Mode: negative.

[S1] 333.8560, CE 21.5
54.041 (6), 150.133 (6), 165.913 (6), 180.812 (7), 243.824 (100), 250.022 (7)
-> Reads as inorganic or metal-containing ion. Confidence 0.65. It comes off at 16.1 min.

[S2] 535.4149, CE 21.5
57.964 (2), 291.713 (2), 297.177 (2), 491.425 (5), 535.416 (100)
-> Composition C36H55O3-; not identified further. A better scan would help confirm this. It comes off at 16.2 min.

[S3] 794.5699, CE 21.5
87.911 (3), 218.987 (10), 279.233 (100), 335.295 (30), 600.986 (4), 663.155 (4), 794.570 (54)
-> Likely the lipid PE 40:4 (C45H82NO8P, [M-H]-). Confidence 0.80. It comes off at 16.1 min.
Fragment ions: 794.570 = C45H81NO8P- precursor; 335.295 = C22H39O2-; 279.233 = C18H31O2-

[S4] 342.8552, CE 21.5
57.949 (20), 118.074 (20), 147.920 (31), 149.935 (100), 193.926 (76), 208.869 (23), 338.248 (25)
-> Reads as inorganic or metal-containing ion. Confidence 0.80. It comes off at 16.0 min.

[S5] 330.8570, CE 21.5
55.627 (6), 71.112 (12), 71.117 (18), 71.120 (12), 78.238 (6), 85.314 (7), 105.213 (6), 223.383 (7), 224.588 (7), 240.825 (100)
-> Reads as inorganic or metal-containing ion. A better scan would help confirm this. Confidence 0.78. It comes off at 16.1 min.

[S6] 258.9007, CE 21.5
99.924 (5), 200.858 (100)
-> Reads as inorganic or metal-containing ion. A better scan would help confirm this. Confidence 0.78. It comes off at 16.1 min.

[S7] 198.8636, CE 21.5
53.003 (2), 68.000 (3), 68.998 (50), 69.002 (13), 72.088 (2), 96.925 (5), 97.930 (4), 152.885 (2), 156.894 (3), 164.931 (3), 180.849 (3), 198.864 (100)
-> Reads as inorganic or metal-containing ion. A better scan would help confirm this. Confidence 0.78. It comes off at 16.2 min.

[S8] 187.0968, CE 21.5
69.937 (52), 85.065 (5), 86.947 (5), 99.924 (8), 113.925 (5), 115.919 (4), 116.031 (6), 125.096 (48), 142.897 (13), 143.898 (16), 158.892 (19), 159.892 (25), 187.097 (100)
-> Reads as inorganic or metal-containing ion. A better scan would help confirm this. Confidence 0.78. It comes off at 16.1 min.

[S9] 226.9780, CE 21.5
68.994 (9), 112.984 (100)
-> Reads as inorganic or metal-containing ion. A better scan would help confirm this. Confidence 0.78. It comes off at 16.1 min.

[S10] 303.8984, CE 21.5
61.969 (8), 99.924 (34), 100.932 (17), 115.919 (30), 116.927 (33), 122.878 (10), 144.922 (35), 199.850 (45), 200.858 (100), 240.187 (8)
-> Reads as inorganic or metal-containing ion. Confidence 0.80. It comes off at 16.1 min.

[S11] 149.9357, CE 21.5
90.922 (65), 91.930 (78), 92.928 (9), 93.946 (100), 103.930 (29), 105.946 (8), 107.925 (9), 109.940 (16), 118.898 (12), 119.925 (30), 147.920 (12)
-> Reads as inorganic or metal-containing ion. Confidence 0.80. It comes off at 16.2 min.

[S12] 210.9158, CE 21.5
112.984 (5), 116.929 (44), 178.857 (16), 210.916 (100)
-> Reads as inorganic or metal-containing ion. A better scan would help confirm this. Confidence 0.78. It comes off at 16.1 min.

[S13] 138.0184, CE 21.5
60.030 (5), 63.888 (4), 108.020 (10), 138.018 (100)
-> Reads as inorganic or metal-containing ion. A better scan would help confirm this. Confidence 0.78. It comes off at 16.1 min.

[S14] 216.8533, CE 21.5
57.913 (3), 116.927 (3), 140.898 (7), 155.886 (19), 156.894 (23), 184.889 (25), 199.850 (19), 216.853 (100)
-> Reads as inorganic or metal-containing ion. Confidence 0.80. It comes off at 16.0 min.

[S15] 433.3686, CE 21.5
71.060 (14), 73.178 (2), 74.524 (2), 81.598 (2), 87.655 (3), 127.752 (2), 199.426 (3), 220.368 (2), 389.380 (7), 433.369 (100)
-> Composition C28H49O3-; not identified further. A better scan would help confirm this. It comes off at 16.2 min.

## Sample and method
Organism: Solanum lycopersicum
Mass spectrometer: Thermo Q Exactive Plus Orbitrap
Extract: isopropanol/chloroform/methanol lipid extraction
Material: roots
Treatment: control (no waterlogging)
Method: C30 reversed phase, negative mode
Strain: Moneymaker
Run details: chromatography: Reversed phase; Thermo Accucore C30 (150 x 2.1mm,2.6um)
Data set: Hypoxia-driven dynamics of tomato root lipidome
